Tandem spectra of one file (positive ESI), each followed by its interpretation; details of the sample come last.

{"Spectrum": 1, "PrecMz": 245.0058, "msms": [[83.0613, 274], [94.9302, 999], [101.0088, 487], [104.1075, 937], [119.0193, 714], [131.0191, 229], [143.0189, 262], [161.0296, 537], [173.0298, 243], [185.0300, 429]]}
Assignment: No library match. No confident formula. Collision energy 27.5.

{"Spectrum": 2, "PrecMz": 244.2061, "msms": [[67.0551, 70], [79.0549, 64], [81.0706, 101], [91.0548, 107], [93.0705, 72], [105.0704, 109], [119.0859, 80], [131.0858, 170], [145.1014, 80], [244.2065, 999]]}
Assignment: Likely formula C17H25N ([M+H]+, ion C17H26N+). Estimated probability 0.78. Collision energy 27.5.
Annotated peaks: 67.0551 C5H7+; 79.0549 C6H7+; 81.0706 C6H9+; 91.0548 C7H7+; 93.0705 C7H9+; 105.0704 C8H9+; 119.0859 C9H11+; 131.0858 C10H11+; 145.1014 C11H13+ loss of C6H13N; 244.2065 C17H26N+ precursor

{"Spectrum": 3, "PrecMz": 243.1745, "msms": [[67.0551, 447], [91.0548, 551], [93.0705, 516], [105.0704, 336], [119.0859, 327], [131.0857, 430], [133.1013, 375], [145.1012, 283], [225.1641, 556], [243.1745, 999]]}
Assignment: Tentatively the lipid FA 17:5 (C17H24O2, [M+H-H2O]+). Estimated probability 0.50. Collision energy 27.5.
Annotated peaks: 67.0551 C5H7+; 91.0548 C7H7+; 93.0705 C7H9+; 105.0704 C8H9+; 119.0859 C9H11+; 131.0857 C10H11+; 133.1013 C10H13+; 145.1012 C11H13+ loss of C6H10O; 225.1641 C17H21+ loss of H2O; 243.1745 C17H23O+ precursor

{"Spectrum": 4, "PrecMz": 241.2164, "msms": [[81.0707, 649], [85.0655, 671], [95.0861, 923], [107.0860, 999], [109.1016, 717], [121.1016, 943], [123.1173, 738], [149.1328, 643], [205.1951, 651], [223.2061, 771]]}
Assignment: Likely formula C15H28O2 ([M+H]+, ion C15H29O2+). Estimated probability 0.88. Collision energy 27.5.
Annotated peaks: 81.0707 C6H9+; 85.0655 C5H9O+; 95.0861 C7H11+; 107.0860 C8H11+; 109.1016 C8H13+; 121.1016 C9H13+; 123.1173 C9H15+; 205.1951 C15H25+ loss of 2 H2O; 223.2061 C15H27O+ loss of H2O

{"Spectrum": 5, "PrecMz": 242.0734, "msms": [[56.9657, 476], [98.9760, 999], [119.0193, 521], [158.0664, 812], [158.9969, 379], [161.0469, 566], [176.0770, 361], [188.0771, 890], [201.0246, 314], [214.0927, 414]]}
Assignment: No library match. No confident formula. Collision energy 27.5.

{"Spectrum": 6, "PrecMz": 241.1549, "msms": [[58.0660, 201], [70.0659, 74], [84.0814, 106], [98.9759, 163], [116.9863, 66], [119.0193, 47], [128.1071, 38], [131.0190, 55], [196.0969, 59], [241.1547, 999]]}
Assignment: Tentative composition C12H21N2O3+. This spectrum alone may not be enough to confirm it. Estimated probability 0.81. Collision energy 27.5.
Annotated peaks: 58.0660 C3H8N+; 70.0659 C4H8N+; 84.0814 C5H10N+; 128.1071 C7H14NO+; 196.0969 C10H14NO3+ loss of C2H7N; 241.1547 C12H21N2O3+ precursor

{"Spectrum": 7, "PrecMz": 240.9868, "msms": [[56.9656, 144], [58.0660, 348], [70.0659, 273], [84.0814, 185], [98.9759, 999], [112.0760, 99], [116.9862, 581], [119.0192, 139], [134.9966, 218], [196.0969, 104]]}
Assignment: Likely inorganic or metal-containing ion. Estimated probability 0.80. Collision energy 27.5.

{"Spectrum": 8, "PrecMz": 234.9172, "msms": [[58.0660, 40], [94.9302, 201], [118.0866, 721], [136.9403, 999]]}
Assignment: Likely inorganic or metal-containing ion. Estimated probability 0.80. Collision energy 27.5.

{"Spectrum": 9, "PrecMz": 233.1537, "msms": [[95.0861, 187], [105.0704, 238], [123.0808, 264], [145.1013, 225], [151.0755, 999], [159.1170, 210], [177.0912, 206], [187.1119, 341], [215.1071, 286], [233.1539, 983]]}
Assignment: [M+H]+ of C15H20O2, probably C=C1C(=O)OC2CC3(C)CCCC(=C)C3CC12. Estimated probability 0.73. Collision energy 27.5.
Annotated peaks: 95.0861 C7H11+; 105.0704 C8H9+; 123.0808 C8H11O+; 145.1013 C11H13+ loss of C4H8O2; 151.0755 C9H11O2+ loss of C6H10; 159.1170 C12H15+ loss of C3H6O2; 177.0912 C11H13O2+ loss of C4H8; 187.1119 C13H15O+ loss of C2H6O; 233.1539 C15H21O2+ precursor
Ranked candidates for C15H20O2 [M+H]+: C=C1C(=O)OC2CC3(C)CCCC(=C)C3CC12 0.73; something else 0.27

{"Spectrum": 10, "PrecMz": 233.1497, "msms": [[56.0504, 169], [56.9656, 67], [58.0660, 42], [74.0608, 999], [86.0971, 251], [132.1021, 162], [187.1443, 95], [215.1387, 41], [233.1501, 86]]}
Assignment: Likely formula C10H20N2O4 ([M+H]+, ion C10H21N2O4+). Likely class: Carboxylic acids and derivatives. Estimated probability 0.98. Collision energy 27.5.
Annotated peaks: 56.0504 C3H6N+; 58.0660 C3H8N+; 74.0608 C3H8NO+; 86.0971 C5H12N+; 132.1021 C6H14NO2+; 187.1443 C9H19N2O2+ loss of CH2O2; 215.1387 C10H19N2O3+ loss of H2O; 233.1501 C10H21N2O4+ precursor
Ranked candidates for C10H20N2O4 [M+H]+: Threonylleucine, CC(C)CC(NC(=O)C(N)C(C)O)C(=O)O 0.30; Thr-Ile, CCC(C)C(NC(=O)C(N)C(C)O)C(=O)O 0.10; something else 0.60

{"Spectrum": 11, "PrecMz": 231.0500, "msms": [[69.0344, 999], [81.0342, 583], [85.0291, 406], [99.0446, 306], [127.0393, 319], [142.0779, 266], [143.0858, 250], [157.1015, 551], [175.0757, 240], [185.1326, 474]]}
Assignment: Tentative composition C9H11O7+. Estimated probability 0.73. Collision energy 27.5.
Annotated peaks: 69.0344 C4H5O+; 81.0342 C5H5O+; 85.0291 C4H5O2+; 99.0446 C5H7O2+; 127.0393 C6H7O3+
Ranked candidates for C9H14O9 [M+H-2H2O]+: O=C(O)CC(=O)OCC1OC(O)C(O)C(O)C1O 0.30; something else 0.70

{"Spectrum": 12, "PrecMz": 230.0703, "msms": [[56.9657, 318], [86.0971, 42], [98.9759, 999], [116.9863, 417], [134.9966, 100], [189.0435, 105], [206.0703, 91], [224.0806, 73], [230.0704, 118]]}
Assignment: Likely calcium adduct ion: CaC8H16NO4+. Estimated probability 0.90. Collision energy 27.5.

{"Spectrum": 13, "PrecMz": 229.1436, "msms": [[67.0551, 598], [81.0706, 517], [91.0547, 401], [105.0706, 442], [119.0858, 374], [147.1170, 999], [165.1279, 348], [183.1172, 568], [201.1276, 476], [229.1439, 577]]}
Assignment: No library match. No confident formula. Losses from the precursor: CH2O2 + H2O to 165.1279. Low-mass fragments fit 165.1279 C11H17O+, 81.0706 C6H9+. Collision energy 27.5.

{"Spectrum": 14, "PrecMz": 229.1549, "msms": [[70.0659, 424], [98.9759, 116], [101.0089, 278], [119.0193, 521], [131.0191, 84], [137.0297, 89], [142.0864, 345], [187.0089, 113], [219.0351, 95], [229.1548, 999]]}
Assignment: Tentative composition C11H21N2O3+. This spectrum alone may not be enough to confirm it. Collision energy 27.5.

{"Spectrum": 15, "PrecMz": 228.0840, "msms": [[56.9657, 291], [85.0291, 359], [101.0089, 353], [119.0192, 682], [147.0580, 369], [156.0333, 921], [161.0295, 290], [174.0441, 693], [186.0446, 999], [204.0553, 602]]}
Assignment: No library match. No confident formula. Low-mass fragments fit 85.0291 C4H5O2+. Collision energy 27.5.

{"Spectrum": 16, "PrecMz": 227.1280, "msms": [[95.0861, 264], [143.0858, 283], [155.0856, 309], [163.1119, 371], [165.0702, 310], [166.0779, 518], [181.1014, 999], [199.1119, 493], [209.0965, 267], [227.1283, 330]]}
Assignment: Tentative composition C12H19O4+. Estimated probability 0.65. Collision energy 27.5.
Annotated peaks: 95.0861 C7H11+; 143.0858 C11H11+ loss of CH8O4; 155.0856 C12H11+ loss of H8O4; 163.1119 C11H15O+ loss of CH2O2 + H2O; 227.1283 C12H19O4+ precursor

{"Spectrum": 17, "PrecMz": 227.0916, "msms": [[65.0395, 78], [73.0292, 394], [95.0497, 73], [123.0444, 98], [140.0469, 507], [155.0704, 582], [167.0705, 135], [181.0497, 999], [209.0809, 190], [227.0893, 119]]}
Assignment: [M+H]+ of C11H14O5; best candidate, uncertain: COc1cc(C(=O)CCO)cc(OC)c1O. Likely class: Organooxygen compounds. Estimated probability 0.67. Collision energy 27.5.
Annotated peaks: 65.0395 C5H5+; 73.0292 C3H5O2+; 95.0497 C6H7O+; 123.0444 C7H7O2+; 140.0469 C7H8O3+•; 155.0704 C8H11O3+ loss of C3H4O2; 167.0705 C9H11O3+ loss of C2H4O2; 181.0497 C9H9O4+ loss of C2H6O; 209.0809 C11H13O4+ loss of H2O
Ranked candidates for C11H14O5 [M+H]+: COc1cc(C(=O)CCO)cc(OC)c1O 0.67; something else 0.33

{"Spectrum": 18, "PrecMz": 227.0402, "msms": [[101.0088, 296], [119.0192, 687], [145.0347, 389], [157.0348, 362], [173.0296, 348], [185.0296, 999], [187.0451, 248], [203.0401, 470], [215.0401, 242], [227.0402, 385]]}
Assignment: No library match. No confident formula. Losses from the precursor: C2H2O to 185.0296. Collision energy 27.5.

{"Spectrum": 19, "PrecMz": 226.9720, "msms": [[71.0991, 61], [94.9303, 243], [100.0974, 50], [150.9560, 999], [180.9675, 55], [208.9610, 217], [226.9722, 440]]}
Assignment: Likely inorganic or metal-containing ion. Estimated probability 0.80. Collision energy 27.5.

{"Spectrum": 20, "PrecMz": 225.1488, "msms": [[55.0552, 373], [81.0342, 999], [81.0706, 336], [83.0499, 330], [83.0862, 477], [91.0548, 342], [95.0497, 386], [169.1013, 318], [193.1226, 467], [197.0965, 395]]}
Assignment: Likely formula C13H20O3 ([M+H]+, ion C13H21O3+). Likely class: Fatty Acyls. Estimated probability 0.82. Collision energy 27.5.
Annotated peaks: 55.0552 C4H7+; 81.0342 C5H5O+; 81.0706 C6H9+; 83.0499 C5H7O+; 83.0862 C6H11+; 91.0548 C7H7+; 95.0497 C6H7O+; 193.1226 C12H17O2+ loss of CH4O
Ranked candidates for C13H20O3 [M+H]+: methyl 8-(furan-2-yl)octanoate, COC(=O)CCCCCCCc1ccco1 0.36; Methyl jasmonate, CCC=CCC1C(=O)CCC1CC(=O)OC 0.03; something else 0.61

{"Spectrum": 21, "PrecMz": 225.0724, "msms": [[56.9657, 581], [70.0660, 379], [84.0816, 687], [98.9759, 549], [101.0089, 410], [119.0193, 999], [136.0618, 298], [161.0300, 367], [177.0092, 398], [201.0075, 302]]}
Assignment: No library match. No confident formula. Low-mass fragments fit 136.0618 C5H6N5+. Commonly read as 136.0618 (protonated adenine), though other structures fit. Collision energy 27.5.

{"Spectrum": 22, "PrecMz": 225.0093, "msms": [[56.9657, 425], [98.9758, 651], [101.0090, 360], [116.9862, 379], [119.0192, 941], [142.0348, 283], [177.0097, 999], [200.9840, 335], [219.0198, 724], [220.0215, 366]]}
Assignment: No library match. No confident formula. Collision energy 27.5.

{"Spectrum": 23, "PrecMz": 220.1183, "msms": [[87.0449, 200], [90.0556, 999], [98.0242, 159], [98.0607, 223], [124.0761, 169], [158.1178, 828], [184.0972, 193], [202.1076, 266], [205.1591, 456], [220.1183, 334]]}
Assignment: [M+H]+ of C9H17NO5, probably pantothenic acid, CC(C)(CO)C(O)C(=O)NCCC(=O)O. Estimated probability 0.78. Collision energy 27.5.
Annotated peaks: 87.0449 C4H7O2+; 90.0556 C3H8NO2+; 98.0242 C4H4NO2+; 98.0607 C5H8NO+; 124.0761 C7H10NO+ loss of C2H8O4; 158.1178 C8H16NO2+ loss of CH2O3; 184.0972 C9H14NO3+ loss of 2 H2O; 202.1076 C9H16NO4+ loss of H2O; 220.1183 C9H18NO5+ precursor
Ranked candidates for C9H17NO5 [M+H]+: pantothenic acid, CC(C)(CO)C(O)C(=O)NCCC(=O)O 0.78; CC(C)(CO)C(O)C(=O)OCCC(N)=O 0.05; 3-[(2,4-dihydroxy-4-methylpentanoyl)amino]propanoic acid, CC(C)(O)CC(O)C(=O)NCCC(=O)O 0.05; 3-[(3,5-dihydroxy-3-methylpentanoyl)amino]propanoic acid, CC(O)(CCO)CC(=O)NCCC(=O)O 0.03; something else 0.09

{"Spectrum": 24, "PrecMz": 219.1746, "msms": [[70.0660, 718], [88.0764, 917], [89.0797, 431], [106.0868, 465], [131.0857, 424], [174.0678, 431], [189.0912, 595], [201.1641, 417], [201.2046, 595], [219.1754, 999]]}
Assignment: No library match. No confident formula. Losses from the precursor: H2O to 201.1641. Low-mass fragments fit 131.0857 C10H11+. Collision energy 27.5.

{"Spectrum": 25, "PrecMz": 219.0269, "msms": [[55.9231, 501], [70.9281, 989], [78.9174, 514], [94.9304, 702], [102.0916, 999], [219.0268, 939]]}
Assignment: Likely inorganic or metal-containing ion. Estimated probability 0.65. Collision energy 27.5.

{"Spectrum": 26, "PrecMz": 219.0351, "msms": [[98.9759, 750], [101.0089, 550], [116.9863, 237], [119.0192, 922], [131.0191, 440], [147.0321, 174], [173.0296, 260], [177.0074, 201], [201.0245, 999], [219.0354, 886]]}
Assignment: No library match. No confident formula. Losses from the precursor: H2O to 201.0245, CH2O2 to 173.0296. Collision energy 27.5.

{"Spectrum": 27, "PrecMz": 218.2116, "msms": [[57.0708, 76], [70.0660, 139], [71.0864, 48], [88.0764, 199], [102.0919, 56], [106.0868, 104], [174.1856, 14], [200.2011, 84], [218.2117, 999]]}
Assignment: [M+H]+ of C12H27NO2; best candidate, uncertain: 2-[2-hydroxyethyl(octyl)amino]ethanol, CCCCCCCCN(CCO)CCO. Likely class: Organonitrogen compounds. Estimated probability 0.60. Collision energy 27.5.
Annotated peaks: 57.0708 C4H9+; 70.0660 C4H8N+; 71.0864 C5H11+; 88.0764 C4H10NO+; 102.0919 C5H12NO+; 106.0868 C4H12NO2+; 174.1856 C10H24NO+ loss of C2H4O; 200.2011 C12H26NO+ loss of H2O; 218.2117 C12H28NO2+ precursor
Ranked candidates: 2-[2-hydroxyethyl(octyl)amino]ethanol, CCCCCCCCN(CCO)CCO as [M+H]+ 0.60; Dodecanoic acid, CCCCCCCCCCCC(=O)O as [M+NH4]+ 0.07; something else 0.33

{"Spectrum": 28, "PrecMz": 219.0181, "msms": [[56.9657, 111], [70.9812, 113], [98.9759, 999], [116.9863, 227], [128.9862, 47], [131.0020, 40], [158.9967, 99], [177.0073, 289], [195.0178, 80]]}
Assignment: Likely metal adduct ion. Estimated probability 0.66. Collision energy 27.5.

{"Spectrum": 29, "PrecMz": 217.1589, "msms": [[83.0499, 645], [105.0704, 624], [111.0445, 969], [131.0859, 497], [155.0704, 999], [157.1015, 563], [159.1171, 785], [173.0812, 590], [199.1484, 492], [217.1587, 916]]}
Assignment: Ion formula C15H21O+; adduct and structure open. Estimated probability 1.00. Collision energy 27.5.
Annotated peaks: 83.0499 C5H7O+; 105.0704 C8H9+; 131.0859 C10H11+ loss of C5H10O; 157.1015 C12H13+ loss of C3H8O; 159.1171 C12H15+ loss of C3H6O; 199.1484 C15H19+ loss of H2O; 217.1587 C15H21O+ precursor

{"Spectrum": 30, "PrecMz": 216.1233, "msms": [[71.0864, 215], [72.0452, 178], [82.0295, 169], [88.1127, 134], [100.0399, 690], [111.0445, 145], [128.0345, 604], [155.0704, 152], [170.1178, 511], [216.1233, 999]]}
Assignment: Likely formula C10H17NO4 ([M+H]+, ion C10H18NO4+). Estimated probability 0.85. Collision energy 27.5.
Annotated peaks: 71.0864 C5H11+; 72.0452 C3H6NO+; 82.0295 C4H4NO+; 88.1127 C5H14N+; 100.0399 C4H6NO2+; 111.0445 C6H7O2+; 128.0345 C5H6NO3+ loss of C5H12O; 155.0704 C8H11O3+ loss of C2H7NO; 170.1178 C9H16NO2+ loss of CH2O2; 216.1233 C10H18NO4+ precursor

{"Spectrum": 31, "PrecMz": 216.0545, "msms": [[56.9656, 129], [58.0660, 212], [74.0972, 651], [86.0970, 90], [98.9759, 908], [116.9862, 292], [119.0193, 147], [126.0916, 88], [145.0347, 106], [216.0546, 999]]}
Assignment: Likely calcium adduct ion: CaC7H14NO4+. Estimated probability 0.57. Collision energy 27.5.

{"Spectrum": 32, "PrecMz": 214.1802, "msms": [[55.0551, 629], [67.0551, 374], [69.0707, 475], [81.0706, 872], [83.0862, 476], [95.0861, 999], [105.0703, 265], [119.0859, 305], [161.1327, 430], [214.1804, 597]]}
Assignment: Likely formula C12H23NO2 ([M+H]+, ion C12H24NO2+). Estimated probability 0.84. Collision energy 27.5.
Annotated peaks: 55.0551 C4H7+; 67.0551 C5H7+; 69.0707 C5H9+; 81.0706 C6H9+; 83.0862 C6H11+; 95.0861 C7H11+; 105.0703 C8H9+; 119.0859 C9H11+ loss of C3H13NO2; 161.1327 C12H17+ loss of 2 H2O + NH3; 214.1804 C12H24NO2+ precursor

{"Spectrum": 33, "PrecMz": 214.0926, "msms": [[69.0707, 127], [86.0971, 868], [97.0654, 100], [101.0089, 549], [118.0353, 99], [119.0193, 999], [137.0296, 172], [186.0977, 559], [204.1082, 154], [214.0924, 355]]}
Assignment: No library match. No confident formula. Losses from the precursor: CO to 186.0977. Collision energy 27.5.

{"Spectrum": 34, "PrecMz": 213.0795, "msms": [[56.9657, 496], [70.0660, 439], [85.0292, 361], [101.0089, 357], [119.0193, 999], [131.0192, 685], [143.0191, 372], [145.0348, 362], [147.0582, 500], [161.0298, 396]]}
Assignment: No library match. No confident formula. Collision energy 27.5.

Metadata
Study organism: Helianthus annuus
Instrument: Q Exactive
Project: Reference metabolome of Helianthus annuus, several tissues, redundant spectra removed
